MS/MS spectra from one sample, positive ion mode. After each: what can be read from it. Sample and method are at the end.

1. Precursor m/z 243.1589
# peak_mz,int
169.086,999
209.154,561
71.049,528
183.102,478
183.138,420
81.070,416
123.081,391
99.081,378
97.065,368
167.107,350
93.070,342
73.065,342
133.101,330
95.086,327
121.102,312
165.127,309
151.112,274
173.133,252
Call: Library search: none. No formula scored well. Neutral losses: C2H4O2 to 183.138. Fragments with one fitting formula: 165.127 C11H17O+, 151.112 C10H15O+, 123.081 C8H11O+, 121.102 C9H13+, 99.081 C6H11O+, 97.065 C6H9O+, 95.086 C7H11+, 93.070 C7H9+, 81.070 C6H9+, 73.065 C4H9O+, 71.049 C4H7O+. It comes off at 184 s.

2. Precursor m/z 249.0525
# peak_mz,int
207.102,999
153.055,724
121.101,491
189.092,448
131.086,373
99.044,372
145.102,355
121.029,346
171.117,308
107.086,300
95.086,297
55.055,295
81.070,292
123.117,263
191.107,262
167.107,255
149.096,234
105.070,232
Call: C11H14KO4+; most likely C11H14O4 as [M+K]+. No structure assigned. It comes off at 195 s.
Assigned peaks: 55.055 C4H7+; 81.070 C6H9+; 95.086 C7H11+; 99.044 C5H7O2+; 105.070 C8H9+; 107.086 C8H11+; 121.029 C7H5O2+; 121.101 C9H13+; 131.086 C10H11+; 149.096 C10H13O+ (CHKO3 lost); 153.055 C8H9O3+ (C3H5KO lost)

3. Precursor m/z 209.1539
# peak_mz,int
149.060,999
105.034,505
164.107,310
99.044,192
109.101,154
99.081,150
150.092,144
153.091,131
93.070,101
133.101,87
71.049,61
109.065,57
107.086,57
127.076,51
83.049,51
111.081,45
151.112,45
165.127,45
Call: C13H21O2+; most likely C13H20O2 as [M+H]+. No structure assigned. Much of the strong signal is not assigned to this ion. It comes off at 201 s.

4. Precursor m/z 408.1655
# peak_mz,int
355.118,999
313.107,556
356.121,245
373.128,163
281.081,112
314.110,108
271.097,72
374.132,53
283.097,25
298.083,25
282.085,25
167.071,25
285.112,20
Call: Tentatively COc1cc(CCC(=O)O)cc(-c2cc(CCC(=O)O)cc(OC)c2O)c1O (C20H22O8, [M+NH4]+). Class: Phenylpropanoic acids. It comes off at 197 s.
Ranked candidates for C20H22O8 [M+NH4]+: COc1cc(CCC(=O)O)cc(-c2cc(CCC(=O)O)cc(OC)c2O)c1O 0.64; not listed 0.36
Assigned peaks: 271.097 C16H15O4+; 281.081 C17H13O4+; 313.107 C18H17O5+ (C2H9NO3 lost); 355.118 C20H19O6+ (2 H2O + NH3 lost); 373.128 C20H21O7+ (H2O + NH3 lost)

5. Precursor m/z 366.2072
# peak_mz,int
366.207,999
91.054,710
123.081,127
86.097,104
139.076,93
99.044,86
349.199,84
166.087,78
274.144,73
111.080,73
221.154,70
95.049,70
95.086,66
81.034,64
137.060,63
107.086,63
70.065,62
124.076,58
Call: Composition C23H28NO3+; not identified further. Class: Piperidines. This scan alone may not settle the call. It comes off at 187 s.
Assigned peaks: 70.065 C4H8N+; 81.034 C5H5O+; 86.097 C5H12N+; 91.054 C7H7+; 95.049 C6H7O+; 95.086 C7H11+; 99.044 C5H7O2+; 107.086 C8H11+; 111.080 C7H11O+; 123.081 C8H11O+; 124.076 C7H10NO+; 137.060 C8H9O2+; 139.076 C8H11O2+; 166.087 C9H12NO2+; 221.154 C14H21O2+; 274.144 C16H20NO3+ (C7H8 lost); 366.207 C23H28NO3+ (precursor)

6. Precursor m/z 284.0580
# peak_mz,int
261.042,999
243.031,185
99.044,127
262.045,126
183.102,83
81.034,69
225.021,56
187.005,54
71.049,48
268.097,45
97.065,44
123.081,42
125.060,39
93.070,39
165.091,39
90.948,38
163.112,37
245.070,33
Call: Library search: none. No formula scored well. Fragments with one fitting formula: 99.044 C5H7O2+, 81.034 C5H5O+. It comes off at 184 s.

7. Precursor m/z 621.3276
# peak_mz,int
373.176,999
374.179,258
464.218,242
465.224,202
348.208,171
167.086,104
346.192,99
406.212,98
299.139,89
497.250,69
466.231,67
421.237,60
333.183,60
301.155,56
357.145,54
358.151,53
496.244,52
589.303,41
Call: Best ion formula, uncertain: C34H45N4O7+. It comes off at 201 s.
Assigned peaks: 167.086 C13H11+; 299.139 C17H19N2O3+; 301.155 C17H21N2O3+; 346.192 C22H24N3O+; 348.208 C22H26N3O+; 357.145 C19H21N2O5+; 373.176 C20H25N2O5+; 406.212 C24H28N3O3+; 464.218 C26H30N3O5+; 496.244 C27H34N3O6+; 589.303 C33H41N4O6+ (CH4O lost)

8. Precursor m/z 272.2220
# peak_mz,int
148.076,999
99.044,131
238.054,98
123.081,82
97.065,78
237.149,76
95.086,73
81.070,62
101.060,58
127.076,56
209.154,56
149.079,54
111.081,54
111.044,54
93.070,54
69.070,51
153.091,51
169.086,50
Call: C15H30NO3+; most likely C15H26O3 as [M+NH4]+. No structure assigned. It comes off at 197 s.

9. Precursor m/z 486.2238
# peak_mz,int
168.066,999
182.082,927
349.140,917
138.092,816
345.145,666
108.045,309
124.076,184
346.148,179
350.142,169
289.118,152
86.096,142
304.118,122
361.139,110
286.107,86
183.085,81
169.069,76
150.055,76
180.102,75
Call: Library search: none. Ranked ion formulas (unconfirmed): C25H32N3O7+, score 0.52. If right, neutral C25H31N3O7, [M+H]+. Assuming C25H32N3O7+: fragments: 361.139 C18H21N2O6+, 349.140 C17H21N2O6+, 345.145 C18H21N2O5+, 304.118 C16H18NO5+, 289.118 C15H17N2O4+, 286.107 C16H16NO4+, 182.082 C9H12NO3+, 180.102 C10H14NO2+, 168.066 C8H10NO3+, 150.055 C8H8NO2+, 138.092 C8H12NO+, 124.076 C7H10NO+, 108.045 C6H6NO+, 86.096 C5H12N+. It comes off at 194 s.

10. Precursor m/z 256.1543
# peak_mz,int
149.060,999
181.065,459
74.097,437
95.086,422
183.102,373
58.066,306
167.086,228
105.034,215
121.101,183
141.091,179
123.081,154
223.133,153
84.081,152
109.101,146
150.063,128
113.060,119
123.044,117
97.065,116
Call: Composition C13H22NO4+; not identified further. Class: Benzene and substituted derivatives. It comes off at 191 s.
Assigned peaks: 95.086 C7H11+; 97.065 C6H9O+; 105.034 C7H5O+; 109.101 C8H13+; 113.060 C6H9O2+; 121.101 C9H13+; 123.044 C7H7O2+; 123.081 C8H11O+; 141.091 C8H13O2+; 167.086 C13H11+ (H11NO4 lost); 183.102 C10H15O3+ (C3H7NO lost)

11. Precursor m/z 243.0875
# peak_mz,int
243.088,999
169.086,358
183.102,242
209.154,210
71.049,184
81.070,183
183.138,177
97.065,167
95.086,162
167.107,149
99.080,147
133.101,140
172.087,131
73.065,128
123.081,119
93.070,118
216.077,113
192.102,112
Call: Best ion formula, uncertain: C12H11N4O2+. This scan alone may not settle the call. It comes off at 183 s.

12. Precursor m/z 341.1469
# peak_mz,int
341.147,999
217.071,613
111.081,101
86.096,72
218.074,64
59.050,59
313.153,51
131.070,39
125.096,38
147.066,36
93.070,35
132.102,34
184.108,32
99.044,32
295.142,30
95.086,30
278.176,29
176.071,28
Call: Best ion formula, uncertain: C17H22N2NaO4+. It comes off at 193 s.
Assigned peaks: 59.050 C3H7O+; 86.096 C5H12N+; 93.070 C7H9+; 95.086 C7H11+; 99.044 C5H7O2+; 111.081 C7H11O+; 125.096 C8H13O+; 131.070 C6H11O3+; 132.102 C6H14NO2+; 147.066 C6H11O4+; 176.071 C10H10NO2+; 217.071 C10H12NNaO3+•; 295.142 C16H20N2NaO2+ (CH2O2 lost); 313.153 C16H22N2NaO3+ (CO lost); 341.147 C17H22N2NaO4+ (precursor)

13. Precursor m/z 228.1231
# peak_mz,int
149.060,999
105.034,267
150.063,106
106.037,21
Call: Likely 2-(2-Hydroxyethoxy)ethyl benzoate, O=C(OCCOCCO)c1ccccc1 (C11H14O4, [M+NH4]+). Class: Benzene and substituted derivatives. It comes off at 191 s.
Ranked candidates for C11H14O4 [M+NH4]+: 2-(2-Hydroxyethoxy)ethyl benzoate, O=C(OCCOCCO)c1ccccc1 0.82; not listed 0.18
Assigned peaks: 105.034 C7H5O+ benzoyl; 149.060 C9H9O2+ (piece *CCOC(=O)c1ccccc1)

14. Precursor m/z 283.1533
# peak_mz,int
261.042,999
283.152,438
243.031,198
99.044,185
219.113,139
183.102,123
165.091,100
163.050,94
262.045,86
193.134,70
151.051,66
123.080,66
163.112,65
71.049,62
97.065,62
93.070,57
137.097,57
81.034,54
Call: Best ion formula, uncertain: C15H23O5+. This scan alone may not settle the call. Much of the strong signal is not assigned to this ion. It comes off at 185 s.

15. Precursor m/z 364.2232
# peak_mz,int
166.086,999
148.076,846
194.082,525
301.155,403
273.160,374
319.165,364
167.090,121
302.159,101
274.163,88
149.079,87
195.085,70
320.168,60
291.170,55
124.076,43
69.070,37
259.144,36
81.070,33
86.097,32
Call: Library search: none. Ranked ion formulas (unconfirmed): C19H30N3O4+, score 0.67. If right, neutral C19H29N3O4, [M+H]+. Assuming C19H30N3O4+: assigned ions: 319.165 C17H23N2O4+, 301.155 C17H21N2O3+, 291.170 C16H23N2O3+, 273.160 C16H21N2O2+, 194.082 C10H12NO3+, 166.086 C9H12NO2+, 148.076 C9H10NO+, 124.076 C7H10NO+. Neutral losses: C2H7N to 319.165, C3H9NO2 to 273.160. It comes off at 198 s.

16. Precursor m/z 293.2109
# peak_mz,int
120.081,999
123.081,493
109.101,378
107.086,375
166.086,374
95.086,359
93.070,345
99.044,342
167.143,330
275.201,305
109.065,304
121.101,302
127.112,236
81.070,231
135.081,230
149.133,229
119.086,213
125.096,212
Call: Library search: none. No formula scored well. Neutral losses: H2O to 275.201. Fragments with one fitting formula: 167.143 C11H19O+, 149.133 C11H17+, 135.081 C9H11O+, 127.112 C8H15O+, 125.096 C8H13O+, 123.081 C8H11O+, 121.101 C9H13+, 119.086 C9H11+, 109.101 C8H13+, 109.065 C7H9O+, 107.086 C8H11+, 99.044 C5H7O2+, 95.086 C7H11+, 93.070 C7H9+, 81.070 C6H9+. It comes off at 195 s.

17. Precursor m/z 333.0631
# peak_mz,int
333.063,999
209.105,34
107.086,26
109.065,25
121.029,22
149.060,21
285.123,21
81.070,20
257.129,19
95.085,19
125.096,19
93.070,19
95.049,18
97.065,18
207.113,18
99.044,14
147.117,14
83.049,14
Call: Composition C12H14N4NaO4S+; not identified further. This ion alone may not settle the call. It comes off at 205 s.
Assigned peaks: 81.070 C6H9+; 83.049 C5H7O+; 93.070 C7H9+; 95.049 C6H7O+; 95.085 C7H11+; 97.065 C6H9O+; 99.044 C5H7O2+; 107.086 C8H11+; 109.065 C7H9O+; 121.029 C7H5O2+; 125.096 C8H13O+; 149.060 C9H9O2+; 333.063 C12H14N4NaO4S+ (precursor)

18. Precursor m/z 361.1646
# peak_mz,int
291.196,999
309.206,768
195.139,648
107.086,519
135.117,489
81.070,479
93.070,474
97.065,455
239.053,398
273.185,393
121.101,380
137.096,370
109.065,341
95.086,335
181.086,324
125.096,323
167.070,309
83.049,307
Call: C20H25O6+; most likely C20H24O6 as [M+H]+. No structure assigned. It comes off at 196 s.
Ranked candidates for C20H24O6 [M+H]+: Triptolide, CC(C)C12OC1C1OC13C1(C)CCC4=C(COC4=O)C1CC1OC13C2O 0.36; CC(C)C12OC1C1OC13C1(C)CC=C4C(=O)OCC4C1CC1OC13C2O 0.05; CC(C)C1=C(O)C(=O)C23OC2(C(=O)C(O)=C2C(C)(C)CCCC23C)C1=O 0.05; CC(C)C12OC1C1OC13C1(C)CCC4=C(COC4=O)C1C1CC3(O1)C2O 0.04; not listed 0.50
Assigned peaks: 81.070 C6H9+; 83.049 C5H7O+; 93.070 C7H9+; 95.086 C7H11+; 97.065 C6H9O+; 107.086 C8H11+; 109.065 C7H9O+; 121.101 C9H13+; 125.096 C8H13O+; 135.117 C10H15+; 137.096 C9H13O+; 167.070 C9H11O3+; 181.086 C10H13O3+; 195.139 C12H19O2+; 273.185 C18H25O2+ (C2O4 lost)

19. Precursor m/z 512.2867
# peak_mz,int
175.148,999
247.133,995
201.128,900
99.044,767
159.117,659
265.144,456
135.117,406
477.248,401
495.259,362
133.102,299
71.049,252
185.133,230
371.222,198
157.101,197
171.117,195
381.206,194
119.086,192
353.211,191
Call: Best ion formula, uncertain: C26H42NO9+. This ion alone may not settle the call. It comes off at 199 s.
Assigned peaks: 71.049 C4H7O+; 99.044 C5H7O2+; 119.086 C9H11+; 133.102 C10H13+; 135.117 C10H15+; 157.101 C12H13+; 159.117 C12H15+; 171.117 C13H15+; 175.148 C13H19+; 185.133 C14H17+; 201.128 C14H17O+; 247.133 C15H19O3+; 265.144 C15H21O4+; 353.211 C23H29O3+; 371.222 C23H31O4+; 381.206 C24H29O4+; 477.248 C26H37O8+ (H2O + NH3 lost); 495.259 C26H39O9+ (NH3 lost)

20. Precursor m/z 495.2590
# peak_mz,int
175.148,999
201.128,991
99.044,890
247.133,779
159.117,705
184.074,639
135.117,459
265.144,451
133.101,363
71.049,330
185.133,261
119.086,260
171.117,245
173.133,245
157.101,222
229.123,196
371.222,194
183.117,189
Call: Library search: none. Ranked ion formulas (unconfirmed): C26H39O9+, score 0.88. Assuming C26H39O9+: main product ions: 371.222 C23H31O4+, 265.144 C15H21O4+, 247.133 C15H19O3+, 229.123 C15H17O2+, 201.128 C14H17O+, 185.133 C14H17+, 183.117 C14H15+, 175.148 C13H19+, 173.133 C13H17+, 171.117 C13H15+, 159.117 C12H15+, 157.101 C12H13+, 135.117 C10H15+, 133.101 C10H13+, 119.086 C9H11+, 99.044 C5H7O2+, 71.049 C4H7O+. It comes off at 199 s.

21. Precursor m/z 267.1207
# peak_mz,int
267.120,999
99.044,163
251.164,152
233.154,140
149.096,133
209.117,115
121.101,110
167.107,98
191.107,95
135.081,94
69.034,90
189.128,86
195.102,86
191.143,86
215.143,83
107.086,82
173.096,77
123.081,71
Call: Best ion formula, uncertain: C12H20NaO5+. It comes off at 187 s.
Assigned peaks: 69.034 C4H5O+; 99.044 C5H7O2+; 107.086 C8H11+; 121.101 C9H13+; 123.081 C8H11O+; 135.081 C9H11O+; 149.096 C10H13O+; 167.107 C10H15O2+; 173.096 C12H13O+ (H7NaO4 lost); 191.107 C12H15O2+ (H5NaO3 lost); 195.102 C11H15O3+ (CH5NaO2 lost); 209.117 C12H17O3+ (H3NaO2 lost); 267.120 C12H20NaO5+ (precursor)

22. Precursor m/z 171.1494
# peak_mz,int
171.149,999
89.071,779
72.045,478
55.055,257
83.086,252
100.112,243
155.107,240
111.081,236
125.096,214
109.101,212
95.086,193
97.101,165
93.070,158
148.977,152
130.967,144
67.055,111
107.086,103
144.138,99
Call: C9H19N2O+; most likely C9H18N2O as [M+H]+. No structure assigned. It comes off at 187 s.
Assigned peaks: 55.055 C4H7+; 67.055 C5H7+; 72.045 C3H6NO+ (C6H13N lost); 83.086 C6H11+ (C3H8N2O lost); 89.071 C3H9N2O+ (C6H10 lost); 93.070 C7H9+ (C2H10N2O lost); 95.086 C7H11+ (C2H8N2O lost); 97.101 C7H13+ (C2H6N2O lost); 100.112 C6H14N+ (C3H5NO lost); 107.086 C8H11+ (CH8N2O lost); 109.101 C8H13+ (CH6N2O lost); 111.081 C7H11O+ (C2H8N2 lost); 125.096 C8H13O+ (CH6N2 lost); 144.138 C8H18NO+ (HCN lost); 171.149 C9H19N2O+ (precursor)

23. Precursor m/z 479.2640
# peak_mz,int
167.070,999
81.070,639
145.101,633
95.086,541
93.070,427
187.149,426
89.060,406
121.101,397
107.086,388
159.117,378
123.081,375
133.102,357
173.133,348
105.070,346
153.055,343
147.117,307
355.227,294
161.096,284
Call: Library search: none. No formula scored well. Fragments with one fitting formula: 173.133 C13H17+, 159.117 C12H15+, 153.055 C8H9O3+, 147.117 C11H15+, 145.101 C11H13+, 133.102 C10H13+, 123.081 C8H11O+, 121.101 C9H13+, 107.086 C8H11+, 105.070 C8H9+, 95.086 C7H11+, 93.070 C7H9+, 89.060 C4H9O2+, 81.070 C6H9+. It comes off at 189 s.

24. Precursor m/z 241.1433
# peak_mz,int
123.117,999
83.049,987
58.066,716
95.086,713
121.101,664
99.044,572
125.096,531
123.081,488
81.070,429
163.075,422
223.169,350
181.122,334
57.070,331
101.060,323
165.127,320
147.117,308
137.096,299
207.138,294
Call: C13H21O4+; most likely C13H20O4 as [M+H]+. No structure assigned. It comes off at 195 s.
Assigned peaks: 57.070 C4H9+; 81.070 C6H9+; 83.049 C5H7O+; 95.086 C7H11+; 99.044 C5H7O2+; 101.060 C5H9O2+; 121.101 C9H13+; 123.081 C8H11O+; 123.117 C9H15+; 125.096 C8H13O+; 137.096 C9H13O+; 147.117 C11H15+ (C2H6O4 lost); 163.075 C10H11O2+ (C3H10O2 lost); 165.127 C11H17O+ (C2H4O3 lost); 181.122 C11H17O2+ (C2H4O2 lost)

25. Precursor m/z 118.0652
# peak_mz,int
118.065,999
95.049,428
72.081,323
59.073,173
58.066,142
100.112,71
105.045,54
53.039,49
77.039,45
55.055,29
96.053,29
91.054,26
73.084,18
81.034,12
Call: Composition C8H8N+; not identified further. It comes off at 191 s.
